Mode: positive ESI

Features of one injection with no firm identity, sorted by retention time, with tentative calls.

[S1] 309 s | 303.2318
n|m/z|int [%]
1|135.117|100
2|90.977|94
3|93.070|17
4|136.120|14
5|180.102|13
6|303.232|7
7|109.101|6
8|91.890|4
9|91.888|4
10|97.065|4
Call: Peaks explained: 135.117 C10H15+, 109.101 C8H13+, 93.070 C7H9+. The ion is C20H31O2+. Some main peaks are unassigned, so the spectrum may be mixed.

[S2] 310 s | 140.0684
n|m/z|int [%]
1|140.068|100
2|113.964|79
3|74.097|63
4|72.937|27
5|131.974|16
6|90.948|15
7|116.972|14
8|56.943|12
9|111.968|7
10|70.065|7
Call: By mass alone: 70.065 C4H8N+.

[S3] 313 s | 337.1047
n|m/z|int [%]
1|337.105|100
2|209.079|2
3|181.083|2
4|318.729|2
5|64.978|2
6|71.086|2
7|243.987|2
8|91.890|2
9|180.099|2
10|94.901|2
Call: The ion is C18H18NaO5+. This scan alone may not settle the call.

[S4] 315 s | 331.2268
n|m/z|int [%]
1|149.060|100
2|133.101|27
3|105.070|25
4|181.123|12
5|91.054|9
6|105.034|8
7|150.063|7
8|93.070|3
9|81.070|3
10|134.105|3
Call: Fragments: 149.060 C9H9O2+, 133.101 C10H13+. Likely formula C21H30O3 ([M+H]+, ion C21H31O3+).
Structure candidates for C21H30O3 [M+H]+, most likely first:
8-Hydroxy-delta-9-THC, CCCCCc1cc(O)c2c(c1)OC(C)(C)C1CC(O)C(C)=CC21, p=0.07
7-Hydroxycannabidiol, C=C(C)C1CCC(CO)=CC1c1c(O)cc(CCCCC)cc1O, p=0.07
11-Hydroxy-THC, CCCCCc1cc(O)c2c(c1)OC(C)(C)C1CCC(CO)=CC21, p=0.07
6beta-hydroxycannabidiol, C=C(C)C1CC(O)C(C)=CC1c1c(O)cc(CCCCC)cc1O, p=0.04
C=C(C)C1(O)CCC(C)=CC1c1c(O)cc(CCCCC)cc1O, p=0.03
none of these, p=0.72

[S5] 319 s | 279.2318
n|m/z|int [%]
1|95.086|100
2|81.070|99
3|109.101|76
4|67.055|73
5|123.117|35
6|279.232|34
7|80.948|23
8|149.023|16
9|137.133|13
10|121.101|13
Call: Fragments: 109.101 C8H13+, 95.086 C7H11+, 81.070 C6H9+. A weak lead: FA 18:2;O, C18H32O3, [M+H-H2O]+.

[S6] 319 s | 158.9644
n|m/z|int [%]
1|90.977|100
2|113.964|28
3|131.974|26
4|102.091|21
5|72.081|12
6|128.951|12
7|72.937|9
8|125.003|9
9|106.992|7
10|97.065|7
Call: Reads as inorganic or metal-containing ion. This scan alone may not settle the call.

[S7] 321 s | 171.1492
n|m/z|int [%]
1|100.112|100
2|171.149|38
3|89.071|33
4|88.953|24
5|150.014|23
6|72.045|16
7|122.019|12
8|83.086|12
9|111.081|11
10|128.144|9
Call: Peaks explained: 100.112 C6H14N+, 89.071 C3H9N2O+, 83.086 C6H11+, 72.045 C3H6NO+. Likely formula C9H18N2O ([M+H]+, ion C9H19N2O+).

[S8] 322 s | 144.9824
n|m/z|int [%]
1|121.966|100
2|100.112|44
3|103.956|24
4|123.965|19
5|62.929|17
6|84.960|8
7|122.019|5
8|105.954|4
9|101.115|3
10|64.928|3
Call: Reads as inorganic or metal-containing ion. This scan alone may not settle the call.
